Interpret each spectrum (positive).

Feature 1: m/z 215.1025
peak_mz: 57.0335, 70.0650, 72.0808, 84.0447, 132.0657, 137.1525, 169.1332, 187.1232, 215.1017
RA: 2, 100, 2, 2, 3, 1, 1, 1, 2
assignment: -, C4H8N+, -, -, -, -, -, -, C9H15N2O4+ precursor
Interpretation: C9H15N2O4+; most likely C9H14N2O4 as [M+H]+. No structure assigned. Class: Carboxylic acids and derivatives. Confidence 0.88. The spectrum may be mixed. Retention 0.6 min. Energy setting: 50.

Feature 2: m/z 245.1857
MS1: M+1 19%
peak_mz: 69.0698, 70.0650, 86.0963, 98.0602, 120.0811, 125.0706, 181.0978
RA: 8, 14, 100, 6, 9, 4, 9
assignment: C5H9+, C4H8N+, C5H12N+, C5H8NO+, C8H10N+, -, -
Interpretation: [M+H]+ of C12H24N2O3; a weak lead is H-Leu-Ile-OH, CCC(C)C(NC(=O)C(N)CC(C)C)C(=O)O or something close to it. Class: Carboxylic acids and derivatives. Confidence 0.57. Retention 0.6 min. Energy setting: 50.

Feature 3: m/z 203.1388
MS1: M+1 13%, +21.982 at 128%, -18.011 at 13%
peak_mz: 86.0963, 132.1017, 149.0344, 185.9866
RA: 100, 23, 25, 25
assignment: C5H12N+, C6H14NO2+ loss of C3H5NO, -, -
Interpretation: C9H19N2O3+; most likely C9H18N2O3 as [M+H]+. No structure assigned. Class: Carboxylic acids and derivatives. Confidence 0.82. Retention 0.6 min. Energy setting: 50.
Ranked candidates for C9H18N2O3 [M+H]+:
  Ala-Ile, CCC(C)C(NC(=O)C(C)N)C(=O)O: 0.30
  Ala-Leu, CC(C)CC(NC(=O)C(C)N)C(=O)O: 0.06
  other: 0.64

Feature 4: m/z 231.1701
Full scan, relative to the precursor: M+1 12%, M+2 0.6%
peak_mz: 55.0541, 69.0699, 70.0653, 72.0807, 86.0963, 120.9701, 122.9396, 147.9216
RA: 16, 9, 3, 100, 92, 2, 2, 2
assignment: C4H7+, C5H9+, -, C4H10N+, C5H12N+, -, -, -
Interpretation: [M+H]+ of C11H22N2O3; a weak lead is ValylIsoleucine, CCC(C)C(NC(=O)C(N)C(C)C)C(=O)O or something close to it. Class: Carboxylic acids and derivatives. Confidence 0.55. Retention 0.6 min. Energy setting: 50.

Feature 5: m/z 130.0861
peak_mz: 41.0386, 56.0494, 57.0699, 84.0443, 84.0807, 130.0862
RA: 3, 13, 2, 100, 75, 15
assignment: -, C3H6N+ loss of C3H6O2, -, C4H6NO+ loss of C2H6O, C5H10N+ loss of CH2O2, C6H12NO2+ precursor
Interpretation: Tentatively Pipecolic acid, O=C(O)C1CCCCN1 (C6H11NO2, [M+H]+). Class: Carboxylic acids and derivatives. Confidence 0.70. The spectrum may be mixed. Retention 0.6 min. Energy setting: 50.
Ranked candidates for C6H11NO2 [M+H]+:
  Pipecolic acid, O=C(O)C1CCCCN1: 0.70
  other: 0.30

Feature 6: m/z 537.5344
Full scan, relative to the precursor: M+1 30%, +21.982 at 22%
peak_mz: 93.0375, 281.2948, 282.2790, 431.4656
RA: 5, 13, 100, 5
assignment: -, C18H37N2+, C18H36NO+, -
Interpretation: C34H69N2O2+; most likely C34H68N2O2 as [M+H]+. No structure assigned. Class: Fatty Acyls. Confidence 0.72. Retention 0.6 min. Energy setting: 50.
Ranked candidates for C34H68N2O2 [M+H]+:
  N-[2-(hexadecanoylamino)ethyl]hexadecanamide, CCCCCCCCCCCCCCCC(=O)NCCNC(=O)CCCCCCCCCCCCCCC: 0.13
  2-hexyl-N-[2-(2-hexyldecanoylamino)ethyl]decanamide, CCCCCCCCC(CCCCCC)C(=O)NCCNC(=O)C(CCCCCC)CCCCCCCC: 0.04
  other: 0.83

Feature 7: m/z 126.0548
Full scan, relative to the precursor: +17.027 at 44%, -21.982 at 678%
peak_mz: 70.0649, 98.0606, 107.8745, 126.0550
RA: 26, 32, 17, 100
assignment: C4H8N+ loss of C2O2, C5H8NO+ loss of CO, -, C6H8NO2+ precursor
Interpretation: C6H8NO2+; most likely C6H7NO2 as [M+H]+. No structure assigned. Confidence 0.73. Retention 0.6 min. Energy setting: 50.

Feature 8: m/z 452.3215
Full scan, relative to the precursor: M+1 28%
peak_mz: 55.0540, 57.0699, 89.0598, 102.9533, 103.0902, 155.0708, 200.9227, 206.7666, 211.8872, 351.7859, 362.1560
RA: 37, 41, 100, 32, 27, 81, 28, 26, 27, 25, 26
assignment: C4H7+, C4H9+, C4H9O2+, -, -, C8H11O3+, -, -, -, -, -
Interpretation: [M+NH4]+ of C22H42O8, probably Bis[2-(2-butoxyethoxy)ethyl] hexandioate, CCCCOCCOCCOC(=O)CCCCC(=O)OCCOCCOCCCC. Confidence 0.77. Retention 0.6 min. Energy setting: 50.
Ranked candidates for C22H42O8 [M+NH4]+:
  Bis[2-(2-butoxyethoxy)ethyl] hexandioate, CCCCOCCOCCOC(=O)CCCCC(=O)OCCOCCOCCCC: 0.77
  other: 0.23

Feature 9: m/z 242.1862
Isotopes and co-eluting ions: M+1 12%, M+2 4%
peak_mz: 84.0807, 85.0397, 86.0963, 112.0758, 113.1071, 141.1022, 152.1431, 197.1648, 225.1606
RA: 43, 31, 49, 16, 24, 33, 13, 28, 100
assignment: C5H10N+, C3H5N2O+, C5H12N+, C6H10NO+, C6H13N2+, C7H13N2O+, C10H18N+ loss of C2H6N2O2, C11H21N2O+ loss of CH3NO, -
Interpretation: C12H24N3O2+; most likely C12H23N3O2 as [M+H]+. No structure assigned. Confidence 0.74. Retention 0.6 min. Energy setting: 50.
Ranked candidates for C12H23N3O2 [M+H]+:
  3-(4-aminobutyl)-6-(2-methylpropyl)piperazine-2,5-dione, CC(C)CC1NC(=O)C(CCCCN)NC1=O: 0.34
  3-(4-aminobutyl)-6-[(2S)-butan-2-yl]piperazine-2,5-dione, CCC(C)C1NC(=O)C(CCCCN)NC1=O (in silico): 0.12
  other: 0.54

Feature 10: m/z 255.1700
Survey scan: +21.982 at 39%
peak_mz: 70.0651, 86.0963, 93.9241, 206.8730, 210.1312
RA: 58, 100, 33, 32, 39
assignment: C4H8N+, C5H12N+, -, -, -
Interpretation: Best ion formula, uncertain: C13H23N2O3+. Confidence 0.86. Retention 0.6 min. Energy setting: 50.

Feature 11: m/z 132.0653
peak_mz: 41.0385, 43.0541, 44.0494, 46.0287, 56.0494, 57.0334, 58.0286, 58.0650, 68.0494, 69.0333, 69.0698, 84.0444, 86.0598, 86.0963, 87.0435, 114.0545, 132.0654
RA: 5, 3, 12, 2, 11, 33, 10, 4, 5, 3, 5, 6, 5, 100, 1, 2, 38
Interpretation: Ion formula C5H10NO3+; adduct and structure open. Much of the strong signal is not assigned to this ion. The spectrum may be mixed. Retention 0.6 min. Energy setting: 50.

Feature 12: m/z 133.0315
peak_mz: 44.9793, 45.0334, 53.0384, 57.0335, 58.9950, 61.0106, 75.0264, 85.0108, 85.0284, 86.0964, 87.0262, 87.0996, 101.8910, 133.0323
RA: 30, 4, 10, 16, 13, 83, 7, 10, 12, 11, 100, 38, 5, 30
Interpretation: Neutral losses: CH2O2 to 87.0262. Small ions: 85.0284 C4H5O2+, 57.0335 C3H5O+, 53.0384 C4H5+. The spectrum may be mixed. Retention 0.6 min. Energy setting: 50.

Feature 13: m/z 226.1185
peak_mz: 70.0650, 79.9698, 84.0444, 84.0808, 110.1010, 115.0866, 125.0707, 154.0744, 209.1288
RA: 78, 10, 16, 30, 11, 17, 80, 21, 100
assignment: C4H8N+, -, C4H6NO+, C5H10N+, -, C5H11N2O+, C6H9N2O+, C7H10N2O2+•, -
Interpretation: Ion formula C10H16N3O3+; adduct and structure open. Another ion of the same compound would help confirm this. Confidence 0.98. The spectrum may be mixed. Retention 0.6 min. Energy setting: 50.

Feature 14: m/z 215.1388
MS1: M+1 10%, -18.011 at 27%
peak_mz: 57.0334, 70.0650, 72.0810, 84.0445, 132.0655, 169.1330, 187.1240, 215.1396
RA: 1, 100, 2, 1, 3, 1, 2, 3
assignment: -, C4H8N+, -, -, -, -, -, C10H19N2O3+ precursor
Interpretation: Likely H-Pro-Val-OH, CC(C)C(NC(=O)C1CCCN1)C(=O)O or a close isomer (C10H18N2O3, [M+H]+). Class: Carboxylic acids and derivatives. Confidence 0.78. Retention 0.6 min. Energy setting: 50.
Ranked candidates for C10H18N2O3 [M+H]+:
  H-Pro-Val-OH, CC(C)C(NC(=O)C1CCCN1)C(=O)O: 0.78
  other: 0.22

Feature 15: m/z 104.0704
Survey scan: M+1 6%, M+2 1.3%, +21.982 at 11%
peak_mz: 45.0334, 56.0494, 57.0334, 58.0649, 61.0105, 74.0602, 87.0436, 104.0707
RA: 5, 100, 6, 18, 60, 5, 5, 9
assignment: C2H5O+ loss of C2H5NO, C3H6N+ loss of CH4O2, C3H5O+ loss of CH5NO, C3H8N+ loss of CH2O2, -, C3H8NO+ loss of CH2O, C4H7O2+ loss of NH3, C4H10NO2+ precursor
Interpretation: C4H10NO2+; most likely C4H9NO2 as [M+H]+. No structure assigned. Confidence 0.86. Retention 0.6 min. Energy setting: 50.
Ranked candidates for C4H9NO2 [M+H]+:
  (3-aminooxetan-3-yl)methanol, NC1(CO)COC1: 0.11
  other: 0.89

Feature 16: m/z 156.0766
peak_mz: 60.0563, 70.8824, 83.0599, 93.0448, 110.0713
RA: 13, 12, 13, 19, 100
assignment: -, -, C4H7N2+ loss of C2H3NO2, C5H5N2+ loss of CH5NO2, C5H8N3+ loss of CH2O2
Interpretation: C6H10N3O2+; most likely C6H9N3O2 as [M+H]+. No structure assigned. Confidence 0.84. The spectrum may be mixed. Retention 0.6 min. Energy setting: 50.
Ranked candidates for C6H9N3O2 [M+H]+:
  histidine, NC(Cc1c[nH]cn1)C(=O)O: 0.38
  other: 0.62

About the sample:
Sample origin: Escherichia coli
Mass spectrometer: Thermo Orbitrap Exploris 240
Material: culture supernatant
Dose: 4x MIC
Time: 0 h
Strain: clinical isolate
Dataset: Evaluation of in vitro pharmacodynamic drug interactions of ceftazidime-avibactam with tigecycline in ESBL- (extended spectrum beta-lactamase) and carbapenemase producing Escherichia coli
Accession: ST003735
